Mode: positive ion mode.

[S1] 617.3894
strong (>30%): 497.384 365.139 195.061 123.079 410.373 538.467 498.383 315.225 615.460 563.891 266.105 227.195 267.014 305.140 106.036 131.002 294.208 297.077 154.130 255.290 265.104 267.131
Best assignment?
Ion formula probably C29H61O11S+. This ion alone may not settle the call. Eluted at 8.2 min.

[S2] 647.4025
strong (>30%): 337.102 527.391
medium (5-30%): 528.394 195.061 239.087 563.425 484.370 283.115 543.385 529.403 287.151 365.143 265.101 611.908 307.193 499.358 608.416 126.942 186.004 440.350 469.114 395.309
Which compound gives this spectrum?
Ion formula probably C30H63O12S+. This ion alone may not settle the call. Eluted at 7.5 min.

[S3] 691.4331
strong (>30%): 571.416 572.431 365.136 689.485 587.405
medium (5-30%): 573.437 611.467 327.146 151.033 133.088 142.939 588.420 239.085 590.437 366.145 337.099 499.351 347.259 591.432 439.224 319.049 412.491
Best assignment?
Ion formula probably C34H68KO11+. This ion alone may not settle the call. Eluted at 7.6 min.
Assigned peaks: 587.405 C32H59O9+; 571.416 C32H59O8+; 347.259 C22H35O3+; 142.939 C2KO5+

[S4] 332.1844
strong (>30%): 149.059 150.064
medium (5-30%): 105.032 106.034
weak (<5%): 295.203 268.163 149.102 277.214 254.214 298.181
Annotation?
Ion formula probably C19H26NO4+. A better scan would help confirm this. Eluted at 9.7 min.
Assigned peaks: 149.059 C9H9O2+; 105.032 C7H5O+

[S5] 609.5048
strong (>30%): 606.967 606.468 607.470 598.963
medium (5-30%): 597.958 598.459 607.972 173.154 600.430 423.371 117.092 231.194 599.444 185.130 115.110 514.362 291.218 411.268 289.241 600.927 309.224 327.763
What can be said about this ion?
Ion formula probably C32H69N2O8+. This ion alone may not settle the call. Much of the strong signal is not assigned to this ion. Eluted at 8.9 min.

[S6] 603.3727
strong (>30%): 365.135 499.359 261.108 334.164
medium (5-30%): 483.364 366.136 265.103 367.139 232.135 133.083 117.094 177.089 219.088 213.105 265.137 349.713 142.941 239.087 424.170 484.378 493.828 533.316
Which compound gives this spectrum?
Ion formula probably C28H59O11S+. This ion alone may not settle the call. Eluted at 7.5 min.

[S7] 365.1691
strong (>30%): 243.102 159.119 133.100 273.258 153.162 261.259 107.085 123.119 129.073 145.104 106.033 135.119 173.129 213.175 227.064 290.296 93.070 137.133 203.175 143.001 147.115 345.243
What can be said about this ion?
Ion formula probably C18H25N2O6+. The call may need more than this one scan. Eluted at 8.0 min.

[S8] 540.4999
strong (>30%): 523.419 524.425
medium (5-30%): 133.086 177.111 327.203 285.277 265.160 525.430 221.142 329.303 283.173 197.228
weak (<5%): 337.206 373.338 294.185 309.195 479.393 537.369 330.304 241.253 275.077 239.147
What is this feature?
Ion formula probably C33H66NO4+. Much of the strong signal is not assigned to this ion. Eluted at 7.3 min.

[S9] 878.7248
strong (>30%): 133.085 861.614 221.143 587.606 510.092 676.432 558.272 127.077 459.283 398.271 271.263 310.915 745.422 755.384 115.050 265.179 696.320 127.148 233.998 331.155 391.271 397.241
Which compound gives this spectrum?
Ion formula probably C56H96NO6+. Eluted at 6.6 min.

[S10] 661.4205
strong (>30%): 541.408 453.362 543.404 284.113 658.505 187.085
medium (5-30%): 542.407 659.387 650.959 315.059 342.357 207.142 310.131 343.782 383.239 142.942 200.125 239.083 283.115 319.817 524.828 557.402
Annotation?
Ion formula probably C31H65O12S+. This ion alone may not settle the call. Eluted at 8.2 min.

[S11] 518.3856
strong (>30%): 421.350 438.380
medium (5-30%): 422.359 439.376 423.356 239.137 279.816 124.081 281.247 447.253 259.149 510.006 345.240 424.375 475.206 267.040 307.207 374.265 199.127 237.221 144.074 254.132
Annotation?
Ion formula probably C31H52NO5+. Eluted at 7.0 min.
Assigned peaks: 422.359 C26H48NO3+; 374.265 C23H36NO3+; 345.240 C22H33O3+; 281.247 C18H33O2+; 259.149 C20H19+; 237.221 C16H29O+

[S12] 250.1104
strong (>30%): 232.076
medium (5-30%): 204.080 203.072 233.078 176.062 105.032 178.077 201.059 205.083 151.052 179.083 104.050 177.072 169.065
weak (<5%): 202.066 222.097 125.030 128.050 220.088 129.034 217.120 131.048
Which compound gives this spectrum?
Likely calcium adduct ion: CaC12H20NO2+. Eluted at 7.3 min.

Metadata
Sample origin: Homo sapiens
MS platform: maXis
Run details: material: skin swab
Project: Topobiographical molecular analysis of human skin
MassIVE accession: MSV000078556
